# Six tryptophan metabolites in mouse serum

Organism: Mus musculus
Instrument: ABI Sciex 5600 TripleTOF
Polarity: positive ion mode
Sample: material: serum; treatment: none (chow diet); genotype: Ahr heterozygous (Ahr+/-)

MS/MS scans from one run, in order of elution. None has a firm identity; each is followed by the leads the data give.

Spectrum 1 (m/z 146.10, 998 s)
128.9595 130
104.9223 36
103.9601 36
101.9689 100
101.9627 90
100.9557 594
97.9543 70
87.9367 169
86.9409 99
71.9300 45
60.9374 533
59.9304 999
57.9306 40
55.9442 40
Likely inorganic or metal-containing ion. (p = 0.80)

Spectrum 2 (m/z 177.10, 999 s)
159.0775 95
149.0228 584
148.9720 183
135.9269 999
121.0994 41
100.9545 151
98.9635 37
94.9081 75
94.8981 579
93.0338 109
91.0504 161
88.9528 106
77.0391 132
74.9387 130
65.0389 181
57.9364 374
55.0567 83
By mass alone: 65.0389 C5H5+. Formula: undetermined. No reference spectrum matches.

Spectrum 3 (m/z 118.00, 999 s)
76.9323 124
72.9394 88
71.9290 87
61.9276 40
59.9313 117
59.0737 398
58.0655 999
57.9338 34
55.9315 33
Likely inorganic or metal-containing ion. This scan alone may not settle the call. (p = 0.78)

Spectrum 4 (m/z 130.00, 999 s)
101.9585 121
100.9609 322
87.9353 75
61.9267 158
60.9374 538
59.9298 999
Likely inorganic or metal-containing ion. (p = 0.80)

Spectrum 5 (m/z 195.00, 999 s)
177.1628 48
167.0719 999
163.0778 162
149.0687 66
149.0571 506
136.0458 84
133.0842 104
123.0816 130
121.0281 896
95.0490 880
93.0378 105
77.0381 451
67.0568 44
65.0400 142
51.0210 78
By mass alone: 121.0281 C7H5O2+. Formula: undetermined. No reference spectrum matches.

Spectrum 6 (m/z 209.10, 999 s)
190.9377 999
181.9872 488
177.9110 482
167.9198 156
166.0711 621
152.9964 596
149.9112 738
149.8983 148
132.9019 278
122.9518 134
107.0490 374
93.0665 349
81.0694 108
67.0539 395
Likely inorganic or metal-containing ion. This scan alone may not settle the call. (p = 0.78)

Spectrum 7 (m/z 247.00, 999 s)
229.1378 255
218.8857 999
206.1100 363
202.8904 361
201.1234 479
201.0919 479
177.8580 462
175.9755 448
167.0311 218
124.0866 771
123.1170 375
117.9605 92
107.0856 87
Likely inorganic or metal-containing ion. This scan alone may not settle the call. (p = 0.78)

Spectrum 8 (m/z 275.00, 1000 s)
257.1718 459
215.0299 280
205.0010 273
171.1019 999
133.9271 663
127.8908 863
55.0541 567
Likely inorganic or metal-containing ion. This scan alone may not settle the call. (p = 0.78)

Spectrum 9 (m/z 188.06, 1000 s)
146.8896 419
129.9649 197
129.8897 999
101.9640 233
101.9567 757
Likely inorganic or metal-containing ion. This scan alone may not settle the call. (p = 0.78)

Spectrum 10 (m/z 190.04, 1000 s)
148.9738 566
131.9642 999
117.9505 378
Likely inorganic or metal-containing ion. This scan alone may not settle the call. (p = 0.78)

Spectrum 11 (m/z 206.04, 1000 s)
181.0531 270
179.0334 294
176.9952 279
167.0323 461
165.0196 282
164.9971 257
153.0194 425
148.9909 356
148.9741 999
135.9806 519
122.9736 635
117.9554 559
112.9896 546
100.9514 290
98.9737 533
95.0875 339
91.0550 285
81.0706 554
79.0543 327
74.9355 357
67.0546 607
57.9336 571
By mass alone: 79.0543 C6H7+. Formula: undetermined. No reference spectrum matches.

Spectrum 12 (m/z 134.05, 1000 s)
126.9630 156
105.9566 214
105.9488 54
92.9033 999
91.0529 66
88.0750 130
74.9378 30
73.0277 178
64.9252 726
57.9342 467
Likely inorganic or metal-containing ion. (p = 0.80)

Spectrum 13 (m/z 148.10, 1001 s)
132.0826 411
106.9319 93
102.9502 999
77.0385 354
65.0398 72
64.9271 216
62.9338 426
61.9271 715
Likely inorganic or metal-containing ion. This scan alone may not settle the call. (p = 0.78)

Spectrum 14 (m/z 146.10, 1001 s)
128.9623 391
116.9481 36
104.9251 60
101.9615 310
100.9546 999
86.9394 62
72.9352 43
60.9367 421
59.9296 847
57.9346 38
Likely inorganic or metal-containing ion. (p = 0.80)

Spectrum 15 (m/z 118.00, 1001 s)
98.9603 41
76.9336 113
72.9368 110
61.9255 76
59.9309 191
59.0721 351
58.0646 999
Likely inorganic or metal-containing ion. This scan alone may not settle the call. (p = 0.78)

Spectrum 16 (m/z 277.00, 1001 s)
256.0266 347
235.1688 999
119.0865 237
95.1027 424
Likely inorganic or metal-containing ion. This scan alone may not settle the call. (p = 0.78)

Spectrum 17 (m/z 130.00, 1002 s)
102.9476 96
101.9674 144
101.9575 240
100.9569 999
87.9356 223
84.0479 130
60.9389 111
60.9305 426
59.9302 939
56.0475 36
Likely inorganic or metal-containing ion. (p = 0.80)

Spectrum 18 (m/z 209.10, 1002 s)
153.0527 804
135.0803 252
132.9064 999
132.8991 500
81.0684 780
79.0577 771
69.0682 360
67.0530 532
Likely inorganic or metal-containing ion. This scan alone may not settle the call. (p = 0.78)

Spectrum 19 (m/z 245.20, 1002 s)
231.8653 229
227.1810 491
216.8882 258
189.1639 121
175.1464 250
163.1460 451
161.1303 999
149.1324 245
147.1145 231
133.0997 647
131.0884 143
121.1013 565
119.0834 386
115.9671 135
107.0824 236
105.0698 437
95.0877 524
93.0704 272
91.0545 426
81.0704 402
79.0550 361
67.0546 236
Likely inorganic or metal-containing ion. This scan alone may not settle the call. (p = 0.78)

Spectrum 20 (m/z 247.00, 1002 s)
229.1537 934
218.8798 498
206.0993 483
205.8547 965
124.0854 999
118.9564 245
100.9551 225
Likely inorganic or metal-containing ion. This scan alone may not settle the call. (p = 0.78)

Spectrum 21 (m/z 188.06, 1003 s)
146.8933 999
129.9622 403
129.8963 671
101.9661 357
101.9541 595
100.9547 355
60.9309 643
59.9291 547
Likely inorganic or metal-containing ion. (p = 0.80)

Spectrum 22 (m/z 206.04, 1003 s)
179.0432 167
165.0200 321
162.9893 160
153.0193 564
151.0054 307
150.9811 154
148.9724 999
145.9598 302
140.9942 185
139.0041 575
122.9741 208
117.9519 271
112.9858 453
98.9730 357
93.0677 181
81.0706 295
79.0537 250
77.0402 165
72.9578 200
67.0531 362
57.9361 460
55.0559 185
Formula: undetermined. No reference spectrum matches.
